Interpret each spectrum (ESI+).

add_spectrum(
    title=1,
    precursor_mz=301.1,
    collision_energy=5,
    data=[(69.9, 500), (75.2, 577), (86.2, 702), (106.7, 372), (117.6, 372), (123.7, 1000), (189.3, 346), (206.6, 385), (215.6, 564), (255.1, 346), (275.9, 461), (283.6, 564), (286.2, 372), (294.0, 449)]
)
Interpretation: The ion is C18H15NaOP+. Another ion of the same compound would help confirm this. Elutes at 11.2 min.

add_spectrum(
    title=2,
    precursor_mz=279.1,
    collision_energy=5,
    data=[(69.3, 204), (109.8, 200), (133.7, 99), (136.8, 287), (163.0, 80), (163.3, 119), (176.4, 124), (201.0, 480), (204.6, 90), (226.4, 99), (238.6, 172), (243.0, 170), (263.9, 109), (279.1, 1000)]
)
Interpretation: The ion is C18H16OP+. A better scan would help confirm this. Elutes at 7.7 min.

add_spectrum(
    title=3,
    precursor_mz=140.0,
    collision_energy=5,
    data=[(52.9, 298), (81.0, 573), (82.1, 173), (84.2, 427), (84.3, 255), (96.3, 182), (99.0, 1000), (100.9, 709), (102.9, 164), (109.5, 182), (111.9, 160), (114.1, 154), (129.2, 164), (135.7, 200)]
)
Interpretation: Reads as inorganic or metal-containing ion. A better scan would help confirm this. Estimated probability 0.66. Elutes at 10.4 min.

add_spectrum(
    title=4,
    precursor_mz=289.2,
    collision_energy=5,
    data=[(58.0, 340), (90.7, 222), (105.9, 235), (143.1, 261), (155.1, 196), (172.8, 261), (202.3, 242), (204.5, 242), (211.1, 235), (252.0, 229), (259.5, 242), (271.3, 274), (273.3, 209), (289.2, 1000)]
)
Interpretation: Tentative composition C16H21N2O3+. This spectrum alone may not be enough to confirm it. Elutes at 11.6 min.

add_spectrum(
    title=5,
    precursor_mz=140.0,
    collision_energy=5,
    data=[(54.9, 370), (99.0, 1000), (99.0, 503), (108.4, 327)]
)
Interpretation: Reads as inorganic or metal-containing ion. A better scan would help confirm this. Estimated probability 0.74. Elutes at 10.2 min.

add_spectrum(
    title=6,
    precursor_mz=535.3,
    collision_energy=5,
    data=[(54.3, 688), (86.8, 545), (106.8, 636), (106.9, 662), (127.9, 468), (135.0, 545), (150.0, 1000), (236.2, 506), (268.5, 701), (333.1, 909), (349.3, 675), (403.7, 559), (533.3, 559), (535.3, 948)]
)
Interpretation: Reads as multiply charged ion. Another ion of the same compound would help confirm this. Estimated probability 0.90. Elutes at 10.6 min.

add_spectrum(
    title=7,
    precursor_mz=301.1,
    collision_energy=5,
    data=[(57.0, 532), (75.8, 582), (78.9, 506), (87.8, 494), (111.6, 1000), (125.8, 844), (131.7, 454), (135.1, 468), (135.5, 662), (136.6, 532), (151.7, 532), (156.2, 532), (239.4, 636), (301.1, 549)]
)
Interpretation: The ion is C18H15NaOP+. Another ion of the same compound would help confirm this. Elutes at 10.4 min.

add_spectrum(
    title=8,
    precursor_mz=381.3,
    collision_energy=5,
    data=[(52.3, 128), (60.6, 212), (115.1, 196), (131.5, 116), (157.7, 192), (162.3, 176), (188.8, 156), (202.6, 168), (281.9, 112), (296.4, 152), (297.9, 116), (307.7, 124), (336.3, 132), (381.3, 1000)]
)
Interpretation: Tentative composition C19H38KN2O3+. Another ion of the same compound would help confirm this. Elutes at 9.8 min.

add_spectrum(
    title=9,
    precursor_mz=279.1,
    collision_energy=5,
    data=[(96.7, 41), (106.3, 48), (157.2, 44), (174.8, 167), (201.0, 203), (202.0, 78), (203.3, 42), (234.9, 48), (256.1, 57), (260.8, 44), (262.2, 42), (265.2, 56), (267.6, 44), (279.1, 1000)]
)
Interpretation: The ion is C18H16OP+. A better scan would help confirm this. Elutes at 5.1 min.

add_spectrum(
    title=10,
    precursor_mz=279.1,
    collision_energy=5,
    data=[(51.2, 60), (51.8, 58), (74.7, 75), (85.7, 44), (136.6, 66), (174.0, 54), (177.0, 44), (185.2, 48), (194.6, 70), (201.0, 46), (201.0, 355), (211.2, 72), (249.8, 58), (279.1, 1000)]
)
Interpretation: The ion is C18H16OP+. A better scan would help confirm this. Elutes at 5.7 min.

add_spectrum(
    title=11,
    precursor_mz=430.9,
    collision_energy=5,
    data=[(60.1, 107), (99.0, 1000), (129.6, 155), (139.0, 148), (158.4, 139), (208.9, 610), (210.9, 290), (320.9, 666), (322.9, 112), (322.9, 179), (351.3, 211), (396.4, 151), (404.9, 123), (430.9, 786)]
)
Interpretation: Reads as inorganic or metal-containing ion. A better scan would help confirm this. Estimated probability 0.72. Elutes at 11.2 min.

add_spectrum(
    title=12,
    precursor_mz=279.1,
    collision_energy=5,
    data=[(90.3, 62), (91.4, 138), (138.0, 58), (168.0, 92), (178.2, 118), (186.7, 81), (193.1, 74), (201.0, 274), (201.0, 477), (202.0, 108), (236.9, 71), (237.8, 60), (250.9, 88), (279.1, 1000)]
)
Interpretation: The ion is C18H16OP+. A better scan would help confirm this. Elutes at 6.9 min.

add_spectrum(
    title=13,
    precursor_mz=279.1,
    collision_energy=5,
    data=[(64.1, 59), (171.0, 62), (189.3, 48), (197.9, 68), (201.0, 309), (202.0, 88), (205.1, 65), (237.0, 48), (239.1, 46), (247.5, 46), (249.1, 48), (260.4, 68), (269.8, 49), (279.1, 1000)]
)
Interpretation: Tentative composition C18H16OP+. A better scan would help confirm this. Elutes at 11.4 min.

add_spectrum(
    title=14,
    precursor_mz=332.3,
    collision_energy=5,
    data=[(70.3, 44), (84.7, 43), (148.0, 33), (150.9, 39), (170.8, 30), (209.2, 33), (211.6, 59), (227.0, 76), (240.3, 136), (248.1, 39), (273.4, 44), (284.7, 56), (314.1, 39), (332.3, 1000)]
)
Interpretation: The ion is C23H42N+. A better scan would help confirm this. Elutes at 11.3 min.

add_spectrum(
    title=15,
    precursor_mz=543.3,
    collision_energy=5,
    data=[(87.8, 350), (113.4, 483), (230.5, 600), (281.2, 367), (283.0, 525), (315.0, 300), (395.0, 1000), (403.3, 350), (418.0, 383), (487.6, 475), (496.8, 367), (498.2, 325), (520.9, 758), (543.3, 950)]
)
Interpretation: Reads as multiply charged ion. Another ion of the same compound would help confirm this. Estimated probability 0.90. Elutes at 11.7 min.

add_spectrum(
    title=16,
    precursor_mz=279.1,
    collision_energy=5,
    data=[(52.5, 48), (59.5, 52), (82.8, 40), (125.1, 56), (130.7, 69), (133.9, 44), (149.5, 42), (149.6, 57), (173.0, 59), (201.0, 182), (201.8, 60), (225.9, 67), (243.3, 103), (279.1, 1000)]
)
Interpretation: Tentative composition C18H16OP+. A better scan would help confirm this. Elutes at 9.9 min.

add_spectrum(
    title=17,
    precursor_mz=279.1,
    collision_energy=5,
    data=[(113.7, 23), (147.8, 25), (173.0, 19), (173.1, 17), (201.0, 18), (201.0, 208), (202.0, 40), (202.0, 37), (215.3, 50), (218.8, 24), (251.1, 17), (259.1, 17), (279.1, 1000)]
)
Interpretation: The ion is C18H16OP+. A better scan would help confirm this. Elutes at 2.1 min.

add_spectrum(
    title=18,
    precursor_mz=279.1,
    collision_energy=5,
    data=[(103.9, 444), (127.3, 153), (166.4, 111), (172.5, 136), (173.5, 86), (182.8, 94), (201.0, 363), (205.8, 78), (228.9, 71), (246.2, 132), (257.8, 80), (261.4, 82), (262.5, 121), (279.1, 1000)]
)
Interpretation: Tentative composition C18H16OP+. A better scan would help confirm this. Elutes at 8.2 min.

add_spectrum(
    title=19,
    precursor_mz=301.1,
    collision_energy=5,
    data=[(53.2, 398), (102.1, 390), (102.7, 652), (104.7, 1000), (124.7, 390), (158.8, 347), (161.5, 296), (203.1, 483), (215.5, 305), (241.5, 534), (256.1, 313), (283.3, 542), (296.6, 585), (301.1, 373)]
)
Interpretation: The ion is C18H15NaOP+. Another ion of the same compound would help confirm this. Elutes at 7.8 min.

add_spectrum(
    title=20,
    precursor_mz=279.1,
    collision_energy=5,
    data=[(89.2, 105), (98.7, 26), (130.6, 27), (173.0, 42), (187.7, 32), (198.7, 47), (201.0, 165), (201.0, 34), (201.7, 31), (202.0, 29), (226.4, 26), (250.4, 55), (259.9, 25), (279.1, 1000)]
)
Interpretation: Tentative composition C18H16OP+. A better scan would help confirm this. Elutes at 2.8 min.

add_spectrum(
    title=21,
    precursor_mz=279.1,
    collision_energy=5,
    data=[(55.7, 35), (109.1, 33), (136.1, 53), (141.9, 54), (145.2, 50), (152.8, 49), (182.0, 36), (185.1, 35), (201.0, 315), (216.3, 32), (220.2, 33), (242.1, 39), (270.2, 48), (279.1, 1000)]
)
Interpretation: The ion is C18H16OP+. A better scan would help confirm this. Elutes at 10.8 min.

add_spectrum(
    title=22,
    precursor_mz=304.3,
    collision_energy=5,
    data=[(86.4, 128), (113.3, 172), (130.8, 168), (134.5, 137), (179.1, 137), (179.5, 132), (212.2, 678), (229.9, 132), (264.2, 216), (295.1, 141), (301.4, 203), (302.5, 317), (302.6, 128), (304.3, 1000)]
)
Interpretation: The ion is C21H38N+. A better scan would help confirm this. Elutes at 10.7 min.

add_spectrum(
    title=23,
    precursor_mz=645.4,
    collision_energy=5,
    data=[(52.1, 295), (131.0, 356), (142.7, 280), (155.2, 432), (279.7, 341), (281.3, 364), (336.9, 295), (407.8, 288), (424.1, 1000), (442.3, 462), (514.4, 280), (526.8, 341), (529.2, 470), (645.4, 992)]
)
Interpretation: Reads as multiply charged ion. Another ion of the same compound would help confirm this. Estimated probability 0.90. The spectrum may be mixed. Elutes at 10.5 min.

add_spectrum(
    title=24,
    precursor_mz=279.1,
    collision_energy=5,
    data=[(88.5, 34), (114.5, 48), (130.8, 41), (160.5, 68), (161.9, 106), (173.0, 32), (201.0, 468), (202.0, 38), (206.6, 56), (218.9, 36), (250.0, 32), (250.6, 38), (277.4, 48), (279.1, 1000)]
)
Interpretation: The ion is C18H16OP+. A better scan would help confirm this. Elutes at 0.4 min.

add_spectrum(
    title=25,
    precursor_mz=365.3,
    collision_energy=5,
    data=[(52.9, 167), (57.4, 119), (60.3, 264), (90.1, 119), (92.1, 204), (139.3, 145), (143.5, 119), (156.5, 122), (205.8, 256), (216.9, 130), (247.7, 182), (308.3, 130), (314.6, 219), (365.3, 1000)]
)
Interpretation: Tentative composition C19H38N2NaO3+. Another ion of the same compound would help confirm this. Elutes at 9.8 min.

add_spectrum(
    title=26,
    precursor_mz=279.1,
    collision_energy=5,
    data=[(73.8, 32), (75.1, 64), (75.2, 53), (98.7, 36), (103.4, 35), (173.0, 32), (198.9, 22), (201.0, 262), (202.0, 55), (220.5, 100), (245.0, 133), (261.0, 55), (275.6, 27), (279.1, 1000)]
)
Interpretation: The ion is C18H16OP+. A better scan would help confirm this. Elutes at 4.1 min.

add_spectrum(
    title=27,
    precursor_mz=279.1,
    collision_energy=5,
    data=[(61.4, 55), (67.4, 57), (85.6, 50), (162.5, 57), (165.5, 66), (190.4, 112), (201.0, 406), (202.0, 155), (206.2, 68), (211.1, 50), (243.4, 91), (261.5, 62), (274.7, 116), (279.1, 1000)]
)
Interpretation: The ion is C18H16OP+. A better scan would help confirm this. Elutes at 6.5 min.

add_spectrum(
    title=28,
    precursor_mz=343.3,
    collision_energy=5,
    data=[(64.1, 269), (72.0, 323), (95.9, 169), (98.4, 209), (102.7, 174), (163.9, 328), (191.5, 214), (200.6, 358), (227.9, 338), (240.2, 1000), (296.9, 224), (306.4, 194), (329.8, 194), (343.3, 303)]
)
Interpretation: The ion is C19H39N2O3+. A better scan would help confirm this. Elutes at 9.8 min.

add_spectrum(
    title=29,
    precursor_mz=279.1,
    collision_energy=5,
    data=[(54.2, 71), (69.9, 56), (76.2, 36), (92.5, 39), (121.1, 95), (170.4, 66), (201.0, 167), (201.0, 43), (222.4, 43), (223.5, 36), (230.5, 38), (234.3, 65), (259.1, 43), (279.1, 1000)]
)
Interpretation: The ion is C18H16OP+. A better scan would help confirm this. Elutes at 6.2 min.

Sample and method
Acquired on: Waters SYNAPT G2-S
